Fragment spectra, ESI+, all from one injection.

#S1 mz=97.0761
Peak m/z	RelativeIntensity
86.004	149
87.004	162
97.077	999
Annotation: Ion formula probably C5H9N2+. Possibly formed in the source. It comes off at 598 s.

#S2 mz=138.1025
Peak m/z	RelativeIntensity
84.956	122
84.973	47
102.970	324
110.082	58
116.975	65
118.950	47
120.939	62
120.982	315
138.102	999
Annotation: Ion C7H12N3+, likely [M+H]+ of C7H11N3; structure open. It comes off at 598 s.

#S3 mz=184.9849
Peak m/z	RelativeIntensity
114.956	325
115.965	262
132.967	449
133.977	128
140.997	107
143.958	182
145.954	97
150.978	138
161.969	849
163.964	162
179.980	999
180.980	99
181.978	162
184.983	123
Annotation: Likely inorganic or metal-containing ion. It comes off at 599 s.

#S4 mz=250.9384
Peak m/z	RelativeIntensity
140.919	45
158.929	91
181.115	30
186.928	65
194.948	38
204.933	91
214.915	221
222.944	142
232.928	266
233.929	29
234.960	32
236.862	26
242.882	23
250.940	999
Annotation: Ion formula probably C4H5NaO7PS+. This scan alone may not settle the call. It comes off at 599 s.
Assigned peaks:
  194.948: C2H5NaO5PS+
  204.933: C3H3NaO5PS+
  222.944: C3H5NaO6PS+
  232.928: C4H3NaO6PS+
  250.940: precursor

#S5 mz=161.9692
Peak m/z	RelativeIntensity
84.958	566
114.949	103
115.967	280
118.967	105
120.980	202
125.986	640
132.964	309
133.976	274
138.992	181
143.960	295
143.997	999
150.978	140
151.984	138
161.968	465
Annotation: Likely inorganic or metal-containing ion. It comes off at 600 s.

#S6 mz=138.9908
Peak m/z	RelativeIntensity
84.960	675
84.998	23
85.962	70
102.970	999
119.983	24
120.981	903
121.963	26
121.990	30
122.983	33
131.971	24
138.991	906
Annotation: Reads as calcium adduct ion (CaCH7O5+). It comes off at 600 s.

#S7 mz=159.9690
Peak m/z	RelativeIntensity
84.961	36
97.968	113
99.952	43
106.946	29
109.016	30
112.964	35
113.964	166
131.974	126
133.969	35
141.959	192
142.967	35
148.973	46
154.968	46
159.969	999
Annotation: Likely inorganic or metal-containing ion. This scan alone may not settle the call. It comes off at 601 s.

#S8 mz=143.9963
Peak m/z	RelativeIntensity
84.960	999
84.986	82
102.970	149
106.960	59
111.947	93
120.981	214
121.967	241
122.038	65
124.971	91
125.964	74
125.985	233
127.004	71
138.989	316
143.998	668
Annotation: Likely inorganic or metal-containing ion. It comes off at 601 s.

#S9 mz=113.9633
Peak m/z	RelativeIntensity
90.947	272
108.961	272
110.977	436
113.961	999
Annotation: Likely inorganic or metal-containing ion. This scan alone may not settle the call. It comes off at 601 s.

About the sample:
Sample origin: Homo sapiens
Mass spectrometer: maXis
This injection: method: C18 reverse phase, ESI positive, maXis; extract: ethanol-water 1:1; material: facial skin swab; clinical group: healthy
Title: Shiseido skin samples
